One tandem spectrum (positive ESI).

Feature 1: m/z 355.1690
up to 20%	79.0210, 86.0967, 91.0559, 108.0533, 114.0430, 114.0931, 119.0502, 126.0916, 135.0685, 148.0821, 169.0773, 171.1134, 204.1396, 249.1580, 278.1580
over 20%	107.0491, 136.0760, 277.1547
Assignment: Low-mass fragments fit 136.0760 C8H10NO+, 86.0967 C5H12N+. No formula scored well. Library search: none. Retention 259 s.

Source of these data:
Source: Streptomyces sp. BRA-346
Mass spectrometer: ESI-qQTOF Impact II
Medium: A1 medium
Dose: 50 uM
Treatment: sodium butyrate
Dataset: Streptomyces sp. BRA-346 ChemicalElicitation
Keywords: Marine Bacteria, Chemical Elicitation, Epoxyketone peptides, Proteasome inhibitors, Metabolomics, NP3_MS_Workflow
Repository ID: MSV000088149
